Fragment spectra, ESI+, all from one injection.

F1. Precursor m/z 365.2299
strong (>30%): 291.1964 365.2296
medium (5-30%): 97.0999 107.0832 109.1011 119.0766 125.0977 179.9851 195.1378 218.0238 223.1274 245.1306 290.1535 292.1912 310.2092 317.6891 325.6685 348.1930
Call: Best ion formula, uncertain: C21H33O5+. This scan alone may not settle the call. Elutes at 5.9 min.

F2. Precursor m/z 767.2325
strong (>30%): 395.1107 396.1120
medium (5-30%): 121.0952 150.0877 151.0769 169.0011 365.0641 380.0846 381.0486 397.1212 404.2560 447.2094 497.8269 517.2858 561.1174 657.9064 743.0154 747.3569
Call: Best ion formula, uncertain: C40H40NaO14+. Estimated probability 0.80. Elutes at 4.5 min.

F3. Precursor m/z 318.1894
strong (>30%): 135.0784 163.0727 181.1185 241.1416 [C13H21O4+ loss of C2H7NO2] 269.1364 [C14H21O5+ loss of CH7NO]
medium (5-30%): 107.0859 [C8H11+] 117.0709 191.1080 195.0999 209.1171 [C12H17O3+] 210.1228 237.1097 [C13H17O4+ loss of C2H11NO2] 242.1490 270.1355
weak (<5%): 164.0742 167.1025 182.1250
Call: Likely formula C15H24O6 ([M+NH4]+, ion C15H28NO6+). This scan alone may not settle the call. Estimated probability 0.92. Elutes at 5.7 min.

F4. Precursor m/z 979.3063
strong (>30%): 175.0372 [C10H7O3+] 207.0657 [C11H11O4+] 369.1134 [C24H17O4+]
medium (5-30%): 127.0367 164.0529 174.0531 195.0206 208.0656 218.1000 237.0366 [C11H9O6+] 335.0464 347.0696 463.1045 590.3808 603.0753 624.1147 671.2086 702.9357
Call: Best ion formula, uncertain: C45H55O24+. Estimated probability 0.58. Elutes at 3.0 min.

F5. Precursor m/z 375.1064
strong (>30%): 345.0565 [C17H13O8+ loss of C2H6] 375.1067 [C19H19O8+ precursor]
medium (5-30%): 169.0123 [C7H5O5+] 197.0098 197.0402 279.0918 295.0674 313.0763 316.0533 327.0466 [C17H11O7+ loss of C2H8O] 328.0579 330.0281 341.0418 346.0691 360.0785 361.0892 [C18H17O8+ loss of CH2] 373.1256
weak (<5%): 151.0359
Call: Likely formula C19H18O8 ([M+H]+, ion C19H19O8+). Estimated probability 0.83. Elutes at 5.3 min.

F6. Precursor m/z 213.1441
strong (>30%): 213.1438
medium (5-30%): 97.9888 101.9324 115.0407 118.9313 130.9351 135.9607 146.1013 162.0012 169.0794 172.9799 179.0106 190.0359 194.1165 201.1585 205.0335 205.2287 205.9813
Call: Best ion formula, uncertain: C10H22NaO3+. Another ion of the same compound would help confirm this. Elutes at 3.8 min.

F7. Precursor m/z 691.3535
strong (>30%): 269.1753 [C15H25O4+] 413.2168 [C21H33O8+]
medium (5-30%): 127.0355 162.0649 171.0366 177.0519 184.1177 205.0756 230.1253 308.1004 311.1071 [C22H15O2+] 335.2182 [C20H31O4+] 337.0686 [C19H13O6+] 349.2365 [C21H33O4+] 366.2284 395.2098 425.2071 489.2599
Call: Best ion formula, uncertain: C33H55O15+. This spectrum alone may not be enough to confirm it. Estimated probability 0.61. Elutes at 4.3 min.

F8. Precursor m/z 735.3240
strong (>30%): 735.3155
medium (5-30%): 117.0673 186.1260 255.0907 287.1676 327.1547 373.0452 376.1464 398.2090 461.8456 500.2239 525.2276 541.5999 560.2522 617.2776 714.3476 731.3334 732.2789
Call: Best ion formula, uncertain: C37H44N8NaO7+. Another ion of the same compound would help confirm this. Estimated probability 0.71. Elutes at 3.9 min.

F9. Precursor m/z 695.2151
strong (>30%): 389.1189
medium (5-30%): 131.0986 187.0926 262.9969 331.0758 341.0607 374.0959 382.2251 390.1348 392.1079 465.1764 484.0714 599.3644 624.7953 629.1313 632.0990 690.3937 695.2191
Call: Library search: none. Ranked ion formulas (unconfirmed): C30H40NaO17+ (score 0.16, explains 72%). Elutes at 3.8 min.

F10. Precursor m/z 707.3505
strong (>30%): 285.1688 [C15H25O5+] 291.1925 [C18H27O3+] 365.2303 [C21H33O5+]
medium (5-30%): 91.0540 [C7H7+] 109.0642 [C7H9O+] 119.0846 [C9H11+] 135.0724 166.1306 171.0967 193.0887 193.1183 205.1193 273.1762 330.0642 404.9834 429.2252 479.0070 527.2801 [C27H43O10+]
Call: Best ion formula, uncertain: C33H55O16+. This scan alone may not settle the call. Estimated probability 0.81. Elutes at 4.6 min.

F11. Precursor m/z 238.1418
strong (>30%): 178.1212 [C11H16NO+ loss of C2H4O2] 238.1420 [C13H20NO3+ precursor]
medium (5-30%): 136.1042 179.1290
weak (<5%): 120.0769 137.0942 148.0787 169.9641 179.0831
Call: Likely formula C13H19NO3 ([M+H]+, ion C13H20NO3+). This scan alone may not settle the call. Estimated probability 0.77. Elutes at 4.7 min.

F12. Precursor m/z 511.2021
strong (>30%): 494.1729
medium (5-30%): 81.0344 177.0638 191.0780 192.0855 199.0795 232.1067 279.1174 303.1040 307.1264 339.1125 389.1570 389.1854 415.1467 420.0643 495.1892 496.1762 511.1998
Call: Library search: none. Ranked ion formulas (unconfirmed): C22H31N4O10+ (score 0.24, explains 91%); C25H32N2NaO8+ (score 0.12, explains 91%). Precursor loses NH3 to 494.1729. Elutes at 3.0 min.

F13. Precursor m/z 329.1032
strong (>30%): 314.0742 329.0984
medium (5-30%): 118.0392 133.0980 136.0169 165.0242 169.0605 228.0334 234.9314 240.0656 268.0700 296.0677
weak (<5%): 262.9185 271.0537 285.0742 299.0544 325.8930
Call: Likely formula C18H16O6 ([M+H]+, ion C18H17O6+). Elutes at 4.4 min.

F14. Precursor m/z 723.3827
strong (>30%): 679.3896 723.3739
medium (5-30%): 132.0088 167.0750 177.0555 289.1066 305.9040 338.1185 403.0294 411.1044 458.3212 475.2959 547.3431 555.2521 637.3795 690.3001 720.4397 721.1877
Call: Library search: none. No formula scored well. Precursor loses CO2 to 679.3896, C3H2O3 to 637.3795. Elutes at 4.4 min.

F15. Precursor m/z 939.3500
strong (>30%): 303.0862 [C16H15O6+] 613.2271
medium (5-30%): 93.0691 [C7H9+] 121.0992 149.0943 [C10H13O+] 151.1081 165.0146 167.1027 195.0247 207.0254 304.0862 311.1516 312.1463 315.0888 [C10H19O11+] 345.0898 [C25H13O2+] 422.1966 465.1330 [C29H21O6+] 595.2233 [C25H39O16+]
Call: Likely formula C44H58O22 ([M+H]+, ion C44H59O22+). This scan alone may not settle the call. Estimated probability 0.74. Elutes at 3.5 min.

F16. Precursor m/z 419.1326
strong (>30%): 389.0853 [C19H17O9+ loss of C2H6] 419.1329 [C21H23O9+ precursor]
medium (5-30%): 313.0327 328.0580 346.0713 361.0889 [C18H17O8+ loss of C3H6O] 362.1014 386.1021 390.0865 404.1115
weak (<5%): 288.0286 331.0422 [C16H11O8+ loss of C5H12O] 343.0785 [C18H15O7+ loss of C3H8O2] 347.0697 373.0517 374.0644 391.0821 405.1104
Call: Tentatively 7-Hydroxy-3,3',4',5,6,8-hexamethoxyflavone, COc1ccc(-c2oc3c(OC)c(O)c(OC)c(OC)c3c(=O)c2OC)cc1OC or a related isomer (C21H22O9, [M+H]+). Likely class: Flavonoids. Estimated probability 0.52. Elutes at 5.7 min.
Possible structures for C21H22O9 [M+H]+ (probability): COc1ccc(-c2oc3c(OC)c(OC)c(OC)c(O)c3c(=O)c2OC)cc1OC (0.30); Natsudaidain, COc1ccc(-c2oc3c(OC)c(OC)c(OC)c(OC)c3c(=O)c2O)cc1OC (0.07); 7-Hydroxy-3,3',4',5,6,8-hexamethoxyflavone, COc1ccc(-c2oc3c(OC)c(O)c(OC)c(OC)c3c(=O)c2OC)cc1OC (0.05); Gardenin A, COc1cc(-c2cc(=O)c3c(O)c(OC)c(OC)c(OC)c3o2)cc(OC)c1OC (0.03); not listed (0.55)

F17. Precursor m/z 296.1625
strong (>30%): 131.0482 [C9H7O+] 135.0789 [C9H11O+] 278.2468 296.1622 [C19H22NO2+ precursor]
medium (5-30%): 103.0487 110.0618 136.0879 151.1121 [C10H15O+] 152.0624 163.0728 166.1205 167.1254 181.0729 241.1451 269.1371 270.1412 275.2002 281.1566
Call: Best ion formula, uncertain: C19H22NO2+. Estimated probability 0.58. Elutes at 5.7 min.

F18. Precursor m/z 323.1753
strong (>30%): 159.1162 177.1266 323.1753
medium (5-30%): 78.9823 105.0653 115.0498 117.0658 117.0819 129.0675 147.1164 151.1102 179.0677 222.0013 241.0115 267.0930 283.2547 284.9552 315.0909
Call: Best ion formula, uncertain: C20H23N2O2+. Elutes at 5.5 min.

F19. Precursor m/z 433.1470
strong (>30%): 433.1486 [C22H25O9+ precursor]
medium (5-30%): 403.1001 [C20H19O9+ loss of C2H6] 404.1063 418.1253
weak (<5%): 211.0242 [C9H7O6+] 236.9926 301.0670 324.1161 345.0618 [C17H13O8+ loss of C5H12O] 362.0892 379.0190 385.0815 387.0602 388.0788 388.1039 398.1721 417.1136 [C21H21O9+ loss of CH4] 429.2292
Call: Likely formula C22H24O9 ([M+H]+, ion C22H25O9+). Likely class: Flavonoids. Estimated probability 0.84. Elutes at 5.5 min.

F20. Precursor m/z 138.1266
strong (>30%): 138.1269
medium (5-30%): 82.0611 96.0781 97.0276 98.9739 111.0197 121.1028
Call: Composition C9H16N+; not identified further. This scan alone may not settle the call. Elutes at 5.2 min.

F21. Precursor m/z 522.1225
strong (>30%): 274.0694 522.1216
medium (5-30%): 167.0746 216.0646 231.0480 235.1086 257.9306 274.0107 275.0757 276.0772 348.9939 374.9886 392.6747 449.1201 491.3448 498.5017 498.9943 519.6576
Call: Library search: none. Ranked ion formulas (unconfirmed): C18H29NNaO13S+ (score 0.10, explains 70%); C15H30N3O13P2+ (score 0.09, explains 70%). Elutes at 3.7 min.

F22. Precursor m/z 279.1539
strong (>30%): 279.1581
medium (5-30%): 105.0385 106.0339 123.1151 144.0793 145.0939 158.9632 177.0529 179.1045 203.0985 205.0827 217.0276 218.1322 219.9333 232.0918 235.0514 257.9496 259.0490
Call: Best ion formula, uncertain: C14H24NaO4+. Another ion of the same compound would help confirm this. Elutes at 5.0 min.

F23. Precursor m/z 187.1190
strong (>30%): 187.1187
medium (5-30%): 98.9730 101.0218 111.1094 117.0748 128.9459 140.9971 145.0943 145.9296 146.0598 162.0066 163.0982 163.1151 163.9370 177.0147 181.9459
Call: Best ion formula, uncertain: C10H16N2Na+. Another ion of the same compound would help confirm this. Elutes at 4.4 min.

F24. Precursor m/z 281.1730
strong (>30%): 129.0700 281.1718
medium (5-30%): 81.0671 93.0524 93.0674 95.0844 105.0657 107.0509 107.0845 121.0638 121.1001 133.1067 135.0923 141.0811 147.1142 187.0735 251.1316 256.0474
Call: Best ion formula, uncertain: C16H25O4+. Elutes at 4.4 min.

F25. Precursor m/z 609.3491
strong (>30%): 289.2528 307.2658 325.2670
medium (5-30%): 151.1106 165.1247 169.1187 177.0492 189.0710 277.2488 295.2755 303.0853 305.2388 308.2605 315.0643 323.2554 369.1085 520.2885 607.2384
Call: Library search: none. No formula scored well. Elutes at 3.6 min.

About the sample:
Sample origin: Citrus sinensis
Acquired on: maXis 4G
Run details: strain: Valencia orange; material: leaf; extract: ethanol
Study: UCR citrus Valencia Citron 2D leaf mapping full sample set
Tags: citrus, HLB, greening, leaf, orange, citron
